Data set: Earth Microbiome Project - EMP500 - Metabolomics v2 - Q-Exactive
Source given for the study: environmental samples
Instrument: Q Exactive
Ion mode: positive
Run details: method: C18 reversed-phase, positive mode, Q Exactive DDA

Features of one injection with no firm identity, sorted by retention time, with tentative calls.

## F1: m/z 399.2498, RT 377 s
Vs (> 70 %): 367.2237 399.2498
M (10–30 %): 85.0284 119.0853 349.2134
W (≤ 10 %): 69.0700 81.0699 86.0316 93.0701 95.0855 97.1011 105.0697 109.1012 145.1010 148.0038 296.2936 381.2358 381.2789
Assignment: Best ion formula, uncertain: C23H36NaO4+.
Peak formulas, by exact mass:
  399.2498 C23H36NaO4+ (precursor)
  367.2237 C22H32NaO3+
  145.1010 C11H13+
  119.0853 C9H11+
  109.1012 C8H13+
  105.0697 C8H9+
  97.1011 C7H13+
  95.0855 C7H11+
  93.0701 C7H9+
  85.0284 C4H5O2+
  81.0699 C6H9+
  69.0700 C5H9+

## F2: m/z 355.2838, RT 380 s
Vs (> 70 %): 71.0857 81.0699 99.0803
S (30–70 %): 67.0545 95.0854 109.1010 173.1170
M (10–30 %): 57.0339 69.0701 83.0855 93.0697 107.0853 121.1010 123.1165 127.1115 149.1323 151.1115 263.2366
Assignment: A weak lead: MG 18:2, C21H38O4, [M+H]+.
Peak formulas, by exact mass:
  263.2366 C18H31O+
  173.1170 C9H17O3+
  151.1115 C10H15O+
  149.1323 C11H17+
  127.1115 C8H15O+
  123.1165 C9H15+
  121.1010 C9H13+
  109.1010 C8H13+
  107.0853 C8H11+
  99.0803 C6H11O+
  95.0854 C7H11+
  93.0697 C7H9+
  83.0855 C6H11+
  81.0699 C6H9+
  71.0857 C5H11+
  69.0701 C5H9+
  67.0545 C5H7+
  57.0339 C3H5O+

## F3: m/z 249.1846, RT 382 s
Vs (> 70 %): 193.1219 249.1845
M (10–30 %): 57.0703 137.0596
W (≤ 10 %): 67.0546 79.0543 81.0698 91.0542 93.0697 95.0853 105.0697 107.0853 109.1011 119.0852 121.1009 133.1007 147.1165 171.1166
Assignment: [M+H]+ of C16H24O2; best candidate, uncertain: 3',5'-Bis(tert-butyl)-4'-hydroxyacetophenone, CC(=O)c1cc(C(C)(C)C)c(O)c(C(C)(C)C)c1.
Peak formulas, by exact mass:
  249.1845 C16H25O2+ (precursor)
  193.1219 C12H17O2+
  147.1165 C11H15+
  137.0596 C8H9O2+
  133.1007 C10H13+
  121.1009 C9H13+
  119.0852 C9H11+
  107.0853 C8H11+
  95.0853 C7H11+
  93.0697 C7H9+
  81.0698 C6H9+
  79.0543 C6H7+
  67.0546 C5H7+
  57.0703 C4H9+
Candidates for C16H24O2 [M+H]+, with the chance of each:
  3',5'-Bis(tert-butyl)-4'-hydroxyacetophenone, CC(=O)c1cc(C(C)(C)C)c(O)c(C(C)(C)C)c1 (63%)
  something else (37%)

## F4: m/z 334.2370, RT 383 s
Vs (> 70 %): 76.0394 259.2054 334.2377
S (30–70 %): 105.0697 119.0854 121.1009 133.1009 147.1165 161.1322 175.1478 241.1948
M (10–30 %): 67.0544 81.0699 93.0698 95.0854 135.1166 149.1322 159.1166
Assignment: A weak lead: FA 18:4 amide of glycine, C20H31NO3, [M+H]+.
Peak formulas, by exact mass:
  334.2377 C20H32NO3+ (precursor)
  259.2054 C18H27O+
  241.1948 C18H25+
  175.1478 C13H19+
  161.1322 C12H17+
  159.1166 C12H15+
  149.1322 C11H17+
  147.1165 C11H15+
  135.1166 C10H15+
  133.1009 C10H13+
  121.1009 C9H13+
  119.0854 C9H11+
  105.0697 C8H9+
  95.0854 C7H11+
  93.0698 C7H9+
  81.0699 C6H9+
  76.0394 C2H6NO2+
  67.0544 C5H7+

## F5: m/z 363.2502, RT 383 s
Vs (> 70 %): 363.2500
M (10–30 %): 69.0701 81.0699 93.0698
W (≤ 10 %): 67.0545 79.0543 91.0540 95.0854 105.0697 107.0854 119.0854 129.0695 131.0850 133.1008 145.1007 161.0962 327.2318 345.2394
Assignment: Best ion formula, uncertain: C20H36NaO4+. A better scan would help confirm this.
Peak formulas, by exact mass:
  363.2500 C20H36NaO4+ (precursor)
  345.2394 C20H34NaO3+
  161.0962 C11H13O+
  145.1007 C11H13+
  133.1008 C10H13+
  129.0695 C10H9+
  119.0854 C9H11+
  107.0854 C8H11+
  105.0697 C8H9+
  95.0854 C7H11+
  93.0698 C7H9+
  91.0540 C7H7+
  81.0699 C6H9+
  79.0543 C6H7+
  69.0701 C5H9+
  67.0545 C5H7+

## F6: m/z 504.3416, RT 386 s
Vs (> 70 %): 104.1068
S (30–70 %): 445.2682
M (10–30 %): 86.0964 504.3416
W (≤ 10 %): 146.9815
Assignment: A weak lead: LPC O-16:0, C24H52NO6P, [M+Na]+.
Peak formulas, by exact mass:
  504.3416 C24H52NNaO6P+ (precursor)
  445.2682 C21H43NaO6P+
  146.9815 C2H5NaO4P+
  104.1068 C5H14NO+
  86.0964 C5H12N+

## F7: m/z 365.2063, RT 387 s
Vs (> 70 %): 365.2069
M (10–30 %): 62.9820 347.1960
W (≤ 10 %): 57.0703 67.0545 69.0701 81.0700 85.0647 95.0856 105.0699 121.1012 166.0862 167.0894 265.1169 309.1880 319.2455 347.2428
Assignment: Losses from the precursor: H2O to 347.1960. By mass alone: 166.0862 C9H12NO2+, 95.0856 C7H11+, 81.0700 C6H9+, 57.0703 C4H9+. No confident formula. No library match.

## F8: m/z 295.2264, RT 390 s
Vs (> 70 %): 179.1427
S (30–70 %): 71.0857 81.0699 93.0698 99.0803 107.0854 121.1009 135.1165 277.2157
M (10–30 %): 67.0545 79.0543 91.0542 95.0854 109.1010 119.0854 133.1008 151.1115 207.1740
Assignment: Likely formula C18H30O3 ([M+H]+, ion C18H31O3+). Likely class: Fatty Acyls.
Peak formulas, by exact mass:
  277.2157 C18H29O2+
  207.1740 C14H23O+
  179.1427 C12H19O+
  151.1115 C10H15O+
  135.1165 C10H15+
  133.1008 C10H13+
  121.1009 C9H13+
  119.0854 C9H11+
  109.1010 C8H13+
  107.0854 C8H11+
  99.0803 C6H11O+
  95.0854 C7H11+
  93.0698 C7H9+
  91.0542 C7H7+
  81.0699 C6H9+
  79.0543 C6H7+
  71.0857 C5H11+
  67.0545 C5H7+

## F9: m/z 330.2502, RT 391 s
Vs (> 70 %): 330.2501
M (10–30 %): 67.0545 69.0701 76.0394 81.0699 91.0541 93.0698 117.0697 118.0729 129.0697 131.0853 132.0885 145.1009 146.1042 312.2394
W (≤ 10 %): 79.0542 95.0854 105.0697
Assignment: The ion is C22H33O2+. What was isolated is the M+1 isotope of that ion.

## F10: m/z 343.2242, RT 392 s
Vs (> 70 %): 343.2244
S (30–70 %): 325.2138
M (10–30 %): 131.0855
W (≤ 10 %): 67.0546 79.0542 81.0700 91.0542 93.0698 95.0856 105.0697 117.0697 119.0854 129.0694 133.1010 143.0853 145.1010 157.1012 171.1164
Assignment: Likely formula C20H32O3 ([M+Na]+, ion C20H32NaO3+). A better scan would help confirm this.
Peak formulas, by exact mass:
  343.2244 C20H32NaO3+ (precursor)
  325.2138 C20H30NaO2+
  171.1164 C13H15+
  157.1012 C12H13+
  145.1010 C11H13+
  143.0853 C11H11+
  133.1010 C10H13+
  129.0694 C10H9+
  119.0854 C9H11+
  117.0697 C9H9+
  105.0697 C8H9+
  95.0856 C7H11+
  93.0698 C7H9+
  91.0542 C7H7+
  81.0700 C6H9+
  79.0542 C6H7+
  67.0546 C5H7+

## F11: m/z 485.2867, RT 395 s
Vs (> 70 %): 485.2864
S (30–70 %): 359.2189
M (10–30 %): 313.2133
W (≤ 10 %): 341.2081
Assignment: Best ion formula, uncertain: C27H42NaO6+.
Peak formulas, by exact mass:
  485.2864 C27H42NaO6+ (precursor)
  359.2189 C20H32NaO4+
  341.2081 C20H30NaO3+
  313.2133 C19H30NaO2+

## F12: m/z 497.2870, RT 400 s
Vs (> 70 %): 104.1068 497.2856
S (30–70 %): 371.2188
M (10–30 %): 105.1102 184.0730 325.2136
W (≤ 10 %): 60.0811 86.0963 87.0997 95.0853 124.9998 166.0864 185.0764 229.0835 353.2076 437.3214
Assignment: The ion is C28H42NaO6+. A better scan would help confirm this.

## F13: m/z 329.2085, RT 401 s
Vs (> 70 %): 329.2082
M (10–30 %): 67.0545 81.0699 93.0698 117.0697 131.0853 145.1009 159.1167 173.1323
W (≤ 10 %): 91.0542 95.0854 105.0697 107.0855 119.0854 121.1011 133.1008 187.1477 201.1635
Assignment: Likely formula C19H30O3 ([M+Na]+, ion C19H30NaO3+).
Peak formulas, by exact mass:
  329.2082 C19H30NaO3+ (precursor)
  201.1635 C15H21+
  187.1477 C14H19+
  173.1323 C13H17+
  159.1167 C12H15+
  145.1009 C11H13+
  133.1008 C10H13+
  121.1011 C9H13+
  119.0854 C9H11+
  117.0697 C9H9+
  107.0855 C8H11+
  105.0697 C8H9+
  95.0854 C7H11+
  93.0698 C7H9+
  91.0542 C7H7+
  81.0699 C6H9+
  67.0545 C5H7+
Candidates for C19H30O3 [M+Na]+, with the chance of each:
  CC12CC(O)C3C(CCC4CC(O)CCC43C)C1CCC2=O (34%)
  CC12CCC3C(CC(O)C4CC(O)CCC43C)C1CCC2=O (6%)
  something else (60%)

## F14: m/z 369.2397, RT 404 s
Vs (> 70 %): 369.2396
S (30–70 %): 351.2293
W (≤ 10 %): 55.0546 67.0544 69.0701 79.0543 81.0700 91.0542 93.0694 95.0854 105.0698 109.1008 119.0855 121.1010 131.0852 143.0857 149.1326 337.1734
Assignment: Likely formula C22H34O3 ([M+Na]+, ion C22H34NaO3+).
Peak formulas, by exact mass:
  369.2396 C22H34NaO3+ (precursor)
  351.2293 C22H32NaO2+
  149.1326 C11H17+
  143.0857 C11H11+
  121.1010 C9H13+
  119.0855 C9H11+
  109.1008 C8H13+
  105.0698 C8H9+
  95.0854 C7H11+
  93.0694 C7H9+
  91.0542 C7H7+
  81.0700 C6H9+
  79.0543 C6H7+
  69.0701 C5H9+
  67.0544 C5H7+
  55.0546 C4H7+

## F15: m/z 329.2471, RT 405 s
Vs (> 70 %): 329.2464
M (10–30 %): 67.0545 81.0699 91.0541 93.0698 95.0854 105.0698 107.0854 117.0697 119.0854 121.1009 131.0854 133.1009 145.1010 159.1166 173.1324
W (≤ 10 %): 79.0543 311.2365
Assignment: Likely the lipid FA 22:5;O (C22H34O3, [M+H-H2O]+).
Peak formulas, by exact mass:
  329.2464 C22H33O2+ (precursor)
  311.2365 C22H31O+
  173.1324 C13H17+
  159.1166 C12H15+
  145.1010 C11H13+
  133.1009 C10H13+
  121.1009 C9H13+
  119.0854 C9H11+
  117.0697 C9H9+
  107.0854 C8H11+
  105.0698 C8H9+
  95.0854 C7H11+
  93.0698 C7H9+
  91.0541 C7H7+
  81.0699 C6H9+
  79.0543 C6H7+
  67.0545 C5H7+

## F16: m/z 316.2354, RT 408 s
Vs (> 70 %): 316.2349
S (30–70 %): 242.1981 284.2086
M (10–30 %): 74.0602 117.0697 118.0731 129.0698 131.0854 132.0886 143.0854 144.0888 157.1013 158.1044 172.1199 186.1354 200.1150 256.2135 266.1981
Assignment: Best ion formula, uncertain: C21H31O2+. What was isolated is the M+1 isotope of that ion.

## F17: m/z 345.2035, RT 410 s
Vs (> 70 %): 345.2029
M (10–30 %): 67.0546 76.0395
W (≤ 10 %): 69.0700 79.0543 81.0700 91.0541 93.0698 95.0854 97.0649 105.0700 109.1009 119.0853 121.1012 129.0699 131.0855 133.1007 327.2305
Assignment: The ion is C19H30NaO4+. Another ion of the same compound would help confirm this.
Peak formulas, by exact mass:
  345.2029 C19H30NaO4+ (precursor)
  133.1007 C10H13+
  129.0699 C10H9+
  121.1012 C9H13+
  119.0853 C9H11+
  109.1009 C8H13+
  105.0700 C8H9+
  97.0649 C6H9O+
  95.0854 C7H11+
  93.0698 C7H9+
  91.0541 C7H7+
  81.0700 C6H9+
  79.0543 C6H7+
  69.0700 C5H9+
  67.0546 C5H7+

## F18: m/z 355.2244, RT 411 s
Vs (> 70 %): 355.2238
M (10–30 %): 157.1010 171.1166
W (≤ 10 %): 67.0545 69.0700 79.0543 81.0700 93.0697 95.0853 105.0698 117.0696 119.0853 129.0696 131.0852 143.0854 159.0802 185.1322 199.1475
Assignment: Best ion formula, uncertain: C21H32NaO3+.
Peak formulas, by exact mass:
  355.2238 C21H32NaO3+ (precursor)
  199.1475 C15H19+
  185.1322 C14H17+
  171.1166 C13H15+
  159.0802 C11H11O+
  157.1010 C12H13+
  143.0854 C11H11+
  129.0696 C10H9+
  119.0853 C9H11+
  117.0696 C9H9+
  105.0698 C8H9+
  95.0853 C7H11+
  93.0697 C7H9+
  81.0700 C6H9+
  79.0543 C6H7+
  69.0700 C5H9+
  67.0545 C5H7+

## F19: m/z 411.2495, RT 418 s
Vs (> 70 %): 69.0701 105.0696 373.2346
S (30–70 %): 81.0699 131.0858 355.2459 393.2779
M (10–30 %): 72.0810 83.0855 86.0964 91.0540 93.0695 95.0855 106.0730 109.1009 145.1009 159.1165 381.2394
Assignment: Losses from the precursor: CH2O to 381.2394. By mass alone: 159.1165 C12H15+, 145.1009 C11H13+, 109.1009 C8H13+, 105.0696 C8H9+, 95.0855 C7H11+, 93.0695 C7H9+, 91.0540 C7H7+, 86.0964 C5H12N+, 83.0855 C6H11+, 81.0699 C6H9+, 72.0810 C4H10N+, 69.0701 C5H9+. Often a marker: 91.0540 (benzyl or tropylium), 86.0964 (leucine or isoleucine immonium); isomers are possible. No confident formula. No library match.

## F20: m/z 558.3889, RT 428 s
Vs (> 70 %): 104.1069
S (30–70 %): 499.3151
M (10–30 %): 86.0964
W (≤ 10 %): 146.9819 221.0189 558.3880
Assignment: Likely formula C28H58NO6P ([M+Na]+, ion C28H58NNaO6P+). Likely class: Glycerophospholipids.
Peak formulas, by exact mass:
  558.3880 C28H58NNaO6P+ (precursor)
  499.3151 C25H49NaO6P+
  146.9819 C2H5NaO4P+
  104.1069 C5H14NO+
  86.0964 C5H12N+

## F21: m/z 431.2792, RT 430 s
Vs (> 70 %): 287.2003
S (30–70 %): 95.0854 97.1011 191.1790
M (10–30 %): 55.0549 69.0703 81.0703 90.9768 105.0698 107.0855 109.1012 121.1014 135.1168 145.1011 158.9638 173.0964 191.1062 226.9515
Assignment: Best ion formula, uncertain: C26H39O5+.
Peak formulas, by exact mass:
  287.2003 C19H27O2+
  191.1790 C14H23+
  191.1062 C12H15O2+
  173.0964 C12H13O+
  145.1011 C11H13+
  135.1168 C10H15+
  121.1014 C9H13+
  109.1012 C8H13+
  107.0855 C8H11+
  105.0698 C8H9+
  97.1011 C7H13+
  95.0854 C7H11+
  81.0703 C6H9+
  69.0703 C5H9+
  55.0549 C4H7+

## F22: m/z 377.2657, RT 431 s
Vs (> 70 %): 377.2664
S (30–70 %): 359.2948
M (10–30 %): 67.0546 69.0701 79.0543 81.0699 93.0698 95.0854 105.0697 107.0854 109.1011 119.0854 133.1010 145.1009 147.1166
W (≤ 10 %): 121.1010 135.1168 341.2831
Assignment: Best ion formula, uncertain: C21H38NaO4+. Another ion of the same compound would help confirm this.
Peak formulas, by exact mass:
  377.2664 C21H38NaO4+ (precursor)
  147.1166 C11H15+
  145.1009 C11H13+
  135.1168 C10H15+
  133.1010 C10H13+
  121.1010 C9H13+
  119.0854 C9H11+
  109.1011 C8H13+
  107.0854 C8H11+
  105.0697 C8H9+
  95.0854 C7H11+
  93.0698 C7H9+
  81.0699 C6H9+
  79.0543 C6H7+
  69.0701 C5H9+
  67.0546 C5H7+

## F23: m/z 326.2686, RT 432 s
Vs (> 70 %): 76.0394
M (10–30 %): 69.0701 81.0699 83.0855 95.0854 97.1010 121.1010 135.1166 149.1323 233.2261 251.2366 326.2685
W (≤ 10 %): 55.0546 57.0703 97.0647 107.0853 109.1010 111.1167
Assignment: Likely the lipid FA 17:1 amide of glycine (C19H35NO3, [M+H]+).
Peak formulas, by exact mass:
  326.2685 C19H36NO3+ (precursor)
  251.2366 C17H31O+
  233.2261 C17H29+
  149.1323 C11H17+
  135.1166 C10H15+
  121.1010 C9H13+
  111.1167 C8H15+
  109.1010 C8H13+
  107.0853 C8H11+
  97.1010 C7H13+
  97.0647 C6H9O+
  95.0854 C7H11+
  83.0855 C6H11+
  81.0699 C6H9+
  76.0394 C2H6NO2+
  69.0701 C5H9+
  57.0703 C4H9+
  55.0546 C4H7+

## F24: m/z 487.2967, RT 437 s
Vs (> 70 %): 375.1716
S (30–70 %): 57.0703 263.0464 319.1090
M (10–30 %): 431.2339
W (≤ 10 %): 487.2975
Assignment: [M+H]+ of C29H43O4P; best candidate, uncertain: CC(C)(C)c1cc2c(c(C(C)(C)C)c1)OP(=O)(O)Oc1c(cc(C(C)(C)C)cc1C(C)(C)C)C2. Likely class: Organic phosphoric acids and derivatives.
Peak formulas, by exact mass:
  487.2975 C29H44O4P+ (precursor)
  431.2339 C25H36O4P+
  375.1716 C21H28O4P+
  319.1090 C17H20O4P+
  263.0464 C13H12O4P+
  57.0703 C4H9+
Candidates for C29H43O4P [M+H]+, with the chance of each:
  CC(C)(C)c1cc2c(c(C(C)(C)C)c1)OP(=O)(O)Oc1c(cc(C(C)(C)C)cc1C(C)(C)C)C2 (54%)
  CC(C)(C)c1ccc2c(C(C)(C)C)c1Cc1c(C(C)(C)C)ccc(c1C(C)(C)C)OP(=O)(O)O2 (4%)
  COP1(=O)Oc2c(cc(C(C)(C)C)cc2C(C)(C)C)-c2cc(C(C)(C)C)cc(C(C)(C)C)c2O1 (4%)
  CC(C)(C)c1cc2c(c(C(C)(C)C)c1)Cc1c(cc(C(C)(C)C)cc1C(C)(C)C)OP(=O)(O)O2 (4%)
  something else (34%)

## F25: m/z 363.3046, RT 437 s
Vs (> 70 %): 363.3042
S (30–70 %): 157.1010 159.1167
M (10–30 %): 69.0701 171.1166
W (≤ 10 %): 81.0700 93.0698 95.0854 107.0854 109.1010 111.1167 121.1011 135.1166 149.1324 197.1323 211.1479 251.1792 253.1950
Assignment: Best ion formula, uncertain: C27H39+.
Peak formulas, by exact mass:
  363.3042 C27H39+ (precursor)
  253.1950 C19H25+
  251.1792 C19H23+
  211.1479 C16H19+
  197.1323 C15H17+
  171.1166 C13H15+
  159.1167 C12H15+
  157.1010 C12H13+
  149.1324 C11H17+
  135.1166 C10H15+
  121.1011 C9H13+
  111.1167 C8H15+
  109.1010 C8H13+
  107.0854 C8H11+
  95.0854 C7H11+
  93.0698 C7H9+
  81.0700 C6H9+
  69.0701 C5H9+
